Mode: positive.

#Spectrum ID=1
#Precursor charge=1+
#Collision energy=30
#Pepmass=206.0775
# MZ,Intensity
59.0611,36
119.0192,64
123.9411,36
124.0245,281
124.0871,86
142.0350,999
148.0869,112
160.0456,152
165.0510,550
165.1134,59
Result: Probably not a sample metabolite as such: magnesium adduct ion, MgC8H12N3O2+. It comes off at 530 s.

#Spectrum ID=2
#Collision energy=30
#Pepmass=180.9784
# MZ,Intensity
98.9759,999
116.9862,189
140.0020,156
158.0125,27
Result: Reads as inorganic or metal-containing ion. The spectrum may be mixed. It comes off at 531 s.

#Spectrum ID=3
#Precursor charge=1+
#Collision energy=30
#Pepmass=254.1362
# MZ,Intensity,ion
100.1125,23,
107.0107,152,C4H4NaO2+ (loss of C7H17NO2)
125.0212,36,
166.0842,24,
194.0225,27,
195.0629,999,C8H12NaO4+ (loss of C3H9N)
236.0893,36,
254.1364,34,precursor
Result: Likely formula C11H21NO4 ([M+Na]+, ion C11H21NNaO4+). It comes off at 533 s.

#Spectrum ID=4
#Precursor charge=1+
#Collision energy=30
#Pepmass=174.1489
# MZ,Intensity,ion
72.0815,6,C4H10N+ (loss of C5H10O2)
130.1228,19,C7H16NO+ (loss of C2H4O)
174.1490,999,precursor
Result: Likely formula C9H19NO2 ([M+H]+, ion C9H20NO2+). A better scan would help confirm this. It comes off at 541 s.

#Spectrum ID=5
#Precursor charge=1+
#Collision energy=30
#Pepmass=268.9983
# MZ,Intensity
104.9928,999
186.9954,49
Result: Probably not a sample metabolite as such: salt cluster ion, C6H9O6Na4+. A better scan would help confirm this. It comes off at 544 s.

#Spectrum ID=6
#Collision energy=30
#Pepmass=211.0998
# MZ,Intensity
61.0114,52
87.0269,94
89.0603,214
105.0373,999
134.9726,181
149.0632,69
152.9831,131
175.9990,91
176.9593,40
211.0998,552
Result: Ranked ion formulas (unconfirmed): C8H19O4S+ (50% of fragment height). Top candidate: [M+H]+ of C8H18O4S. Assuming C8H19O4S+: fragments: 149.0632 C6H13O2S+, 105.0373 C4H9OS+, 89.0603 C4H9O2+, 87.0269 C4H7S+, 61.0114 C2H5S+. It comes off at 551 s.

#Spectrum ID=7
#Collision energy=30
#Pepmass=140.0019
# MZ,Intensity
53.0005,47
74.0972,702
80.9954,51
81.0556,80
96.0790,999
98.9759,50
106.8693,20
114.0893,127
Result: Reads as inorganic or metal-containing ion. A better scan would help confirm this. The spectrum may be mixed. It comes off at 553 s.

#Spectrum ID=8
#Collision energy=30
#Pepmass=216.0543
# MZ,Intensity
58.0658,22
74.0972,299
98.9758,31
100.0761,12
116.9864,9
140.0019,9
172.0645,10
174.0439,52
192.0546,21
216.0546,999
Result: Precursor loses C2H2O to 174.0439. Small ions: 74.0972 C4H12N+, 58.0658 C3H8N+. It comes off at 553 s.

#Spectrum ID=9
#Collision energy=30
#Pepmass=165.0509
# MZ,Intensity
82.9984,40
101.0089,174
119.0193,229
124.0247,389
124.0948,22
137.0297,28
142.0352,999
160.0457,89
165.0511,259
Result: Probably not a sample metabolite as such: magnesium adduct ion, MgC6H9N2O2+. It comes off at 553 s.

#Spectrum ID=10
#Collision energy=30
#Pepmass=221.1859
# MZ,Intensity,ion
104.1076,999,C5H14NO+ (loss of C5H11NO2)
Result: Tentative composition C10H25N2O3+. A better scan would help confirm this. It comes off at 554 s.

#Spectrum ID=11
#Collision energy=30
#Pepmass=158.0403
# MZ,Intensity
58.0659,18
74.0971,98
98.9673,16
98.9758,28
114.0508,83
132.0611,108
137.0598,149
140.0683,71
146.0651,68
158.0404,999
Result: Precursor loses CO2 to 114.0508, C3H9N to 98.9673. It comes off at 554 s.

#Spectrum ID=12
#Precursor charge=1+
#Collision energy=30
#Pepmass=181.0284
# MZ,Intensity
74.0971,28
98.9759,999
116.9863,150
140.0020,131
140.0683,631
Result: Probably not a sample metabolite as such: calcium adduct ion, CaC6H9N2O2+. A better scan would help confirm this. It comes off at 555 s.

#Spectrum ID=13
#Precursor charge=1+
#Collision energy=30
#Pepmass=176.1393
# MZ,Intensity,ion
118.0866,999,C5H12NO2+ (loss of C2H6N2)
Result: Composition C7H18N3O2+; not identified further. A better scan would help confirm this. It comes off at 555 s.

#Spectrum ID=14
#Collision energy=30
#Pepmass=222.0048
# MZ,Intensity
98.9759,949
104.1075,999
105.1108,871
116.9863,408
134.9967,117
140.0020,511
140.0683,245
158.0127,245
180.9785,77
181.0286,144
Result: Probably not a sample metabolite as such: calcium adduct ion, CaC6H9NO4Na+. The spectrum may be mixed. It comes off at 556 s.

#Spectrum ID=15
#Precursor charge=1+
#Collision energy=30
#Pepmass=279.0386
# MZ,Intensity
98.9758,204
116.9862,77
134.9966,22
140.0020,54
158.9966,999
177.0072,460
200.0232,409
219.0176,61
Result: Reads as metal adduct ion. It comes off at 556 s.

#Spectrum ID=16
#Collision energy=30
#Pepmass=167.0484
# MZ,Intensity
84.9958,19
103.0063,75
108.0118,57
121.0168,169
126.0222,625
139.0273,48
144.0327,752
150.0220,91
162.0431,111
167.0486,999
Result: Tentative composition C4H11N2O3S+. This spectrum alone may not be enough to confirm it. It comes off at 558 s.

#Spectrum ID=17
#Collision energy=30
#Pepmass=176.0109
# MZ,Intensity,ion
118.0866,847,
132.0212,999,C6H7KN+ (loss of CO2)
176.0109,260,precursor
Result: Likely formula C7H7NO2 ([M+K]+, ion C7H7KNO2+). Likely class: Pyridines and derivatives. Another ion of the same compound would help confirm this. It comes off at 558 s.

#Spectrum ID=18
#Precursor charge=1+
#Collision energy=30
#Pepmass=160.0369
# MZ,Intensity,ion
116.0475,999,C6H7NNa+ (loss of CO2)
160.0370,262,precursor
Result: Likely formula C7H7NO2 ([M+Na]+, ion C7H7NNaO2+). A better scan would help confirm this. It comes off at 560 s.
Ranked candidates for C7H7NO2 [M+Na]+: 2-Pyridylacetic acid, O=C(O)Cc1ccccn1, p=0.11; 6-methylpyridine-2-carboxylic acid, Cc1cccc(C(=O)O)n1, p=0.03; not listed, p=0.86

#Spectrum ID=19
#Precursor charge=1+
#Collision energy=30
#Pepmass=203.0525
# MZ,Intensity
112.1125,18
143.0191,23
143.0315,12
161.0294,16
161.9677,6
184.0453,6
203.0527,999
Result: Composition C6H12NaO6+; not identified further. A better scan would help confirm this. It comes off at 561 s.

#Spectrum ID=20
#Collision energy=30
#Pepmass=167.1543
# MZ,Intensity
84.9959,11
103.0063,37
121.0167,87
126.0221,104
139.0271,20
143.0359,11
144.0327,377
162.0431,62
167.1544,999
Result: Tentative composition C10H19N2+. This spectrum alone may not be enough to confirm it. The spectrum may be mixed. It comes off at 566 s.

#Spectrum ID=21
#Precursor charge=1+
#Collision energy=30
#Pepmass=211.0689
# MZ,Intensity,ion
123.0532,79,C4H8N2NaO+ (loss of C3H4O3)
134.9727,106,
151.0480,66,C5H8N2NaO2+ (loss of C2H4O2)
152.0319,83,C5H7NNaO3+ (loss of C2H5NO)
152.9832,64,
169.0586,78,C5H10N2NaO3+ (loss of C2H2O)
175.9993,39,
176.9594,27,
194.0426,380,C7H9NNaO4+ (loss of NH3)
211.0691,999,precursor
Result: [M+Na]+ of C7H12N2O4, probably Aceglutamide, CC(=O)NC(CCC(N)=O)C(=O)O. It comes off at 571 s.
Ranked candidates for C7H12N2O4 [M+Na]+: Aceglutamide, CC(=O)NC(CCC(N)=O)C(=O)O, p=0.86; not listed, p=0.14

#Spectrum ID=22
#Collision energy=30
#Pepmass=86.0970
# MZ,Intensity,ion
56.0503,108,C3H6N+ (loss of C2H6)
58.0659,28,C3H8N+ (loss of C2H4)
69.0706,47,C5H9+ (loss of NH3)
70.0658,21,
71.0737,669,
86.0971,999,precursor
Result: Tentative composition C5H12N+. It comes off at 575 s.
Ranked candidates: n,n,n-trimethylethenaminium, C=C[N+](C)(C)C as [M]+, p=0.17; diethyl(methanidylidene)azanium, [CH-]=[N+](CC)CC as [M+H]+, p=0.07; N-ethenyl-N-methylethanamine, C=CN(C)CC as [M+H]+, p=0.03; not listed, p=0.73

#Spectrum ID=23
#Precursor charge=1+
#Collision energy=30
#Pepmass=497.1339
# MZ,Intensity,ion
76.0223,999,C2H6NS+
130.0501,674,C5H8NO3+
148.0394,490,C8H6NO2+
162.0222,189,C5H8NO3S+
172.0606,676,C7H10NO4+
179.0486,282,C5H11N2O3S+
189.0330,399,C6H9N2O3S+
229.0643,295,
247.0749,646,
275.0697,521,C10H15N2O5S+
Result: Likely formula C20H24N4O9S ([M+H]+, ion C20H25N4O9S+). Likely class: Carboxylic acids and derivatives. It comes off at 583 s.
Ranked candidates for C20H24N4O9S [M+H]+: CC(=O)NC(CCC(=O)NC(CSC(=O)c1ccccc1NC=O)C(=O)NCC(=O)O)C(=O)O (in silico), p=0.10; not listed, p=0.90

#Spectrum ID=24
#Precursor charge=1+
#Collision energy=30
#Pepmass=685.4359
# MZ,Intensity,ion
413.7204,5,
670.4144,6,C41H60NaO4P+•
685.4361,999,precursor
Result: [M+Na]+ of C42H63O4P, probably Tris(2,4-di-tert-butylphenyl)phosphate, CC(C)(C)c1ccc(OP(=O)(Oc2ccc(C(C)(C)C)cc2C(C)(C)C)Oc2ccc(C(C)(C)C)cc2C(C)(C)C)c(C(C)(C)C)c1. Another ion of the same compound would help confirm this. It comes off at 585 s.

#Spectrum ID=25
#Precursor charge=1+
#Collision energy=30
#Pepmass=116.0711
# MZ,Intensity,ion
70.0659,999,C4H8N+ pyrrolinium (proline/pyrrolidine immonium)
116.0710,190,precursor
Result: C5H9NO2, seen as [M+H]+; assigned to Proline, O=C(O)C1CCCN1. A better scan would help confirm this. It comes off at 585 s.
Ranked candidates for C5H9NO2 [M+H]+: Proline, O=C(O)C1CCCN1, p=0.90; not listed, p=0.10

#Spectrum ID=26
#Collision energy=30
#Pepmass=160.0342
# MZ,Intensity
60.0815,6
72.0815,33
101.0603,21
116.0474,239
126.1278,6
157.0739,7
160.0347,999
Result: Unknown. It comes off at 586 s.

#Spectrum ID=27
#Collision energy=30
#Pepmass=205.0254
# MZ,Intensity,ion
64.0165,31,
148.0039,58,C2H7NNaO3S+ (loss of C2H3NO)
157.9883,999,C3H5NNaO3S+ (loss of CH5NO)
159.1321,37,
187.9989,57,C4H7NNaO4S+ (loss of NH3)
199.0147,41,
205.0254,272,precursor
Result: [M+Na]+ of C4H10N2O4S; best candidate, uncertain: 2-[(2-aminoacetyl)amino]ethanesulfonic acid, NCC(=O)NCCS(=O)(=O)O. It comes off at 587 s.
Ranked candidates for C4H10N2O4S [M+Na]+: 2-[(2-aminoacetyl)amino]ethanesulfonic acid, NCC(=O)NCCS(=O)(=O)O, p=0.70; not listed, p=0.30

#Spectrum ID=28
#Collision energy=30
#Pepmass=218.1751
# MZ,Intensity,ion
58.0659,9,
60.0815,53,C3H10N+ (loss of C8H14O3)
62.0608,29,C2H8NO+ (loss of C9H16O2)
69.0705,13,
85.0290,443,C4H5O2+ (loss of C7H19NO)
144.1019,15,
159.0653,90,
182.1541,137,C11H20NO+ (loss of 2 H2O)
200.1646,335,C11H22NO2+ (loss of H2O)
218.1752,999,precursor
Result: [M+H]+ of C11H23NO3; best candidate, uncertain: 9-(2-hydroxyethylamino)nonanoic acid, O=C(O)CCCCCCCCNCCO. It comes off at 587 s.
Ranked candidates for C11H23NO3 [M+H]+: 9-(2-hydroxyethylamino)nonanoic acid, O=C(O)CCCCCCCCNCCO, p=0.55; 8-(3-hydroxypropylamino)octanoic acid, O=C(O)CCCCCCCNCCCO, p=0.04; 8-(2-hydroxyethylamino)nonanoic acid, CC(CCCCCCC(=O)O)NCCO, p=0.04; not listed, p=0.37

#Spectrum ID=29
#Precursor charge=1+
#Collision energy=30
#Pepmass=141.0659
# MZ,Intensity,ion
81.0454,304,C4H5N2+ (loss of C2H4O2)
95.0610,161,C5H7N2+ (loss of CH2O2)
123.0556,999,C6H7N2O+ (loss of H2O)
141.0660,126,precursor
Result: [M+H]+ of C6H8N2O2; best candidate, uncertain: imidazole propionate, O=C(O)CCc1c[nH]cn1. Likely class: Azoles. It comes off at 592 s.
Ranked candidates for C6H8N2O2 [M+H]+: imidazole propionate, O=C(O)CCc1c[nH]cn1, p=0.53; 2-(1,2-dihydropyrazin-2-yl)acetic acid, O=C(O)CC1C=NC=CN1, p=0.05; not listed, p=0.42

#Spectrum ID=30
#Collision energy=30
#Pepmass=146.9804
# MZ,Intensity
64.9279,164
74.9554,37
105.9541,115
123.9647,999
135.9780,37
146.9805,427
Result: Reads as inorganic or metal-containing ion. It comes off at 592 s.

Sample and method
Sample origin: Mus musculus
Mass spectrometer: Thermo Q Exactive HF-X Orbitrap
Genotype: wild type
Method: HILIC positive mode
Treatment: fed (control)
Extract: acetonitrile/methanol/water 4/4/2
Material: Liver
Dataset: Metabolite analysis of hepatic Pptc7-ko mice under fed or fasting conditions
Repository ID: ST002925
